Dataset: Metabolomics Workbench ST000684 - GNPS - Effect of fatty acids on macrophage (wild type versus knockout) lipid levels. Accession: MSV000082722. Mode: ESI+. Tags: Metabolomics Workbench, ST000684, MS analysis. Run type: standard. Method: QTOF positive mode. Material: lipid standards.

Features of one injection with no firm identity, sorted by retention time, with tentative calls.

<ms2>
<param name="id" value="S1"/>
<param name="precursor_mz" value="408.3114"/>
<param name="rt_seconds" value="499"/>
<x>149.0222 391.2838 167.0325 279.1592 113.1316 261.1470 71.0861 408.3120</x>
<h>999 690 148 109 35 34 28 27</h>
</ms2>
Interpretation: Ion C24H42NO4+, likely [M+NH4]+ of C24H38O4; structure open. Class: Benzene and substituted derivatives.
Peak formulas, by exact mass: 149.0222 C8H5O3+; 167.0325 C8H7O4+; 279.1592 C16H23O4+; 391.2838 C24H39O4+ loss of NH3; 408.3120 precursor
Chance of each structure for C24H38O4 [M+NH4]+: Bis(2-ethylhexyl) terephthalate, CCCCC(CC)COC(=O)c1ccc(C(=O)OCC(CC)CCCC)cc1: 0.30; bis(2-ethylhexyl) benzene-1,3-dicarboxylate, CCCCC(CC)COC(=O)c1cccc(C(=O)OCC(CC)CCCC)c1: 0.09; dioctyl benzene-1,4-dicarboxylate, CCCCCCCCOC(=O)c1ccc(C(=O)OCCCCCCCC)cc1: 0.06; bis(6-methylheptyl) benzene-1,3-dicarboxylate, CC(C)CCCCCOC(=O)c1cccc(C(=O)OCCCCCC(C)C)c1: 0.04; dioctyl benzene-1,3-dicarboxylate, CCCCCCCCOC(=O)c1cccc(C(=O)OCCCCCCCC)c1: 0.04; not listed: 0.47

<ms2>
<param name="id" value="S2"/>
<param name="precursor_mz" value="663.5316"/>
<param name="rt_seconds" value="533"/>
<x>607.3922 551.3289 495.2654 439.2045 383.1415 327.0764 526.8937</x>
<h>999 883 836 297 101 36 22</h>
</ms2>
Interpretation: The ion is C39H76KO5+. This ion alone may not settle the call.

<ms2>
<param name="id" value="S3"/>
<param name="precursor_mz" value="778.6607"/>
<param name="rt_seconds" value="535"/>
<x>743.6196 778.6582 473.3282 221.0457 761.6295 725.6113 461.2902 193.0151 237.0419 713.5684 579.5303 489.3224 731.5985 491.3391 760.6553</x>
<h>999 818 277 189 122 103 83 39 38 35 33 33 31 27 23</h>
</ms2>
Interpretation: Losses from the precursor: NH3 to 761.6295, H2O + NH3 to 743.6196. Formula: undetermined. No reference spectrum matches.

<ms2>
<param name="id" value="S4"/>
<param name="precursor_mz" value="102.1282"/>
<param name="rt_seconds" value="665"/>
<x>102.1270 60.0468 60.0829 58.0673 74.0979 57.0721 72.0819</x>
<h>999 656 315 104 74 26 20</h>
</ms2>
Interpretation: Ion formula probably C6H16N+.

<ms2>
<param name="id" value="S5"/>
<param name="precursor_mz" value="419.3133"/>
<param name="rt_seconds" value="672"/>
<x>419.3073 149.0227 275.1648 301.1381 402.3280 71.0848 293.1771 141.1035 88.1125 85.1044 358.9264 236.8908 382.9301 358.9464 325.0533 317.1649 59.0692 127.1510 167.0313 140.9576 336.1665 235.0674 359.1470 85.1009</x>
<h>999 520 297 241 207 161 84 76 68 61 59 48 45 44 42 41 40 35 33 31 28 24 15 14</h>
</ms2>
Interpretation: Fragments with one fitting formula: 88.1125 C5H14N+, 71.0848 C5H11+. Formula: undetermined. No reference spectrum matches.

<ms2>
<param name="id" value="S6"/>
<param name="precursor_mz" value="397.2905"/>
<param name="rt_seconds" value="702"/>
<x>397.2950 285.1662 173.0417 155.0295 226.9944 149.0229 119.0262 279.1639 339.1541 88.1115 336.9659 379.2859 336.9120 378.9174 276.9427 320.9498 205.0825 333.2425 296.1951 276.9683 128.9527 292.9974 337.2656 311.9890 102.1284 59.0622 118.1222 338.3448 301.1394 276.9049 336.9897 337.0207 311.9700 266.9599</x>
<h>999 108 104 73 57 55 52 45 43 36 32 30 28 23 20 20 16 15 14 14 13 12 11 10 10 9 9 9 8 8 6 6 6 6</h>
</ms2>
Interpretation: Fragments with one fitting formula: 118.1222 C6H16NO+, 88.1115 C5H14N+. Formula: undetermined. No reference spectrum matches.
